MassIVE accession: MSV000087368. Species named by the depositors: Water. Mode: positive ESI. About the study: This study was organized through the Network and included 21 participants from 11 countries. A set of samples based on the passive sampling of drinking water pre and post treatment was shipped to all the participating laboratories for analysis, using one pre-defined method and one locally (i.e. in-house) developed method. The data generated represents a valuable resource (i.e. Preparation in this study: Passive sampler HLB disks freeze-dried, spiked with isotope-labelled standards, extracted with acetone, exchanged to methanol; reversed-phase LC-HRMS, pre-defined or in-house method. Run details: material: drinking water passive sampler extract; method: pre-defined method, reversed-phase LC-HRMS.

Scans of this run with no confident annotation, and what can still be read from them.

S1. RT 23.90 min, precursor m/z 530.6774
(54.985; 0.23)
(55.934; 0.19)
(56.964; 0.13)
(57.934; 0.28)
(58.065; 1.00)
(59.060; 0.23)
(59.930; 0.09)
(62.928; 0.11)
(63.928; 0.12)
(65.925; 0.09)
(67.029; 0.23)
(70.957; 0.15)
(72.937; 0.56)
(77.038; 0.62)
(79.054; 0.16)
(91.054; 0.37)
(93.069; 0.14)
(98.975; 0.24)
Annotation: By mass alone: 93.069 C7H9+, 91.054 C7H7+, 79.054 C6H7+, 77.038 C6H5+, 59.060 C2H7N2+, 58.065 C3H8N+. Commonly read as 91.054 (benzyl or tropylium), though other structures fit. No formula scored well. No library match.

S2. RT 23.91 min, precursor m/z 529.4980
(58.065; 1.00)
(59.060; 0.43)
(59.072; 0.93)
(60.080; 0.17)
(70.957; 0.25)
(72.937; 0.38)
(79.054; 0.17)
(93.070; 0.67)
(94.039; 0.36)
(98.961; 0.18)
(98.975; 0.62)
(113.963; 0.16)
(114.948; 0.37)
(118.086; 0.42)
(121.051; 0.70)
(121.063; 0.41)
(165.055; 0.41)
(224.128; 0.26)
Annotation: By mass alone: 118.086 C5H12NO2+, 93.070 C7H9+, 79.054 C6H7+, 59.060 C2H7N2+, 58.065 C3H8N+. No formula scored well. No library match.

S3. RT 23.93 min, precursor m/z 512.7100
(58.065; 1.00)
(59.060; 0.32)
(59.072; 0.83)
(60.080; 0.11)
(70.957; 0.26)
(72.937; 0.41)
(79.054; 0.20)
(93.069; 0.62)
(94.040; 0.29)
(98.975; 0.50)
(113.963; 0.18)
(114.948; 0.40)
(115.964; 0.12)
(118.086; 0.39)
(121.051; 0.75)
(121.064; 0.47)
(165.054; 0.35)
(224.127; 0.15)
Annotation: By mass alone: 118.086 C5H12NO2+, 94.040 C4H4N3+, 79.054 C6H7+, 59.060 C2H7N2+. No formula scored well. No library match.

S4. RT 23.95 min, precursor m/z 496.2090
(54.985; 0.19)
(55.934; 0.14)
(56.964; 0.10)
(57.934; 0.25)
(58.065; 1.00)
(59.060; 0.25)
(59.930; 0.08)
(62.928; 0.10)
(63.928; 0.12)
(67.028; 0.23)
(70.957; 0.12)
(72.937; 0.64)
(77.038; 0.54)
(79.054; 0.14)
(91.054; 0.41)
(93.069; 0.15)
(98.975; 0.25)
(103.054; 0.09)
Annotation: By mass alone: 91.054 C7H7+, 59.060 C2H7N2+, 58.065 C3H8N+. Commonly read as 91.054 (benzyl or tropylium), though other structures fit. No formula scored well. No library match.

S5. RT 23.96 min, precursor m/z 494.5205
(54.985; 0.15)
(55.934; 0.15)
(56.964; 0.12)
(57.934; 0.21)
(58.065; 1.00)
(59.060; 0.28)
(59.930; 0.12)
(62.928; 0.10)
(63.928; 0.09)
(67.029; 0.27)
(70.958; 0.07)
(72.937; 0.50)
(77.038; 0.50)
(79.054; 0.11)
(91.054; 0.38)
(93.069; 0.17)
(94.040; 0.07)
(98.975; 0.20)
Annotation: By mass alone: 94.040 C4H4N3+, 91.054 C7H7+, 77.038 C6H5+, 59.060 C2H7N2+, 58.065 C3H8N+. Commonly read as 91.054 (benzyl or tropylium), though other structures fit. No formula scored well. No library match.

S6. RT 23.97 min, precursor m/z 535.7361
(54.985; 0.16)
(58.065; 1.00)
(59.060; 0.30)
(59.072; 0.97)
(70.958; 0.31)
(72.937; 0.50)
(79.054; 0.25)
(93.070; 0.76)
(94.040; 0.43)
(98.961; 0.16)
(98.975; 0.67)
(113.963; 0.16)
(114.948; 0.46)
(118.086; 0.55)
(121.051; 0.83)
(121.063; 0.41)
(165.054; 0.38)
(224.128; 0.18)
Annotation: By mass alone: 94.040 C4H4N3+, 93.070 C7H9+, 59.060 C2H7N2+, 58.065 C3H8N+. No formula scored well. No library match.

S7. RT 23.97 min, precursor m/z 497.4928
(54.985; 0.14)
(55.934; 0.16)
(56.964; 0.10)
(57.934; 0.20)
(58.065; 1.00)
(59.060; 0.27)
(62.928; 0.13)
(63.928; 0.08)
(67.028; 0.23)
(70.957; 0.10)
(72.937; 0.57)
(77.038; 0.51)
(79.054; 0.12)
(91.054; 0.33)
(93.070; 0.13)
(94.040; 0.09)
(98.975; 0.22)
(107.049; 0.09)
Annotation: By mass alone: 107.049 C7H7O+, 94.040 C4H4N3+, 93.070 C7H9+, 91.054 C7H7+, 59.060 C2H7N2+, 58.065 C3H8N+. Commonly read as 91.054 (benzyl or tropylium), though other structures fit. No formula scored well. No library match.

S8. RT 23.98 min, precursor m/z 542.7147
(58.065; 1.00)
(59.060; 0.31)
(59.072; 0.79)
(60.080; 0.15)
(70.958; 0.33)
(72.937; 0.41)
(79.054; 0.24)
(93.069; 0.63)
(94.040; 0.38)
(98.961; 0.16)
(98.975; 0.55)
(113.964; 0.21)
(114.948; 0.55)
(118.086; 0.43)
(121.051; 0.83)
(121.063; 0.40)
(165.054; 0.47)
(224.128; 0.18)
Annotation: By mass alone: 118.086 C5H12NO2+, 59.060 C2H7N2+, 58.065 C3H8N+. No formula scored well. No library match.
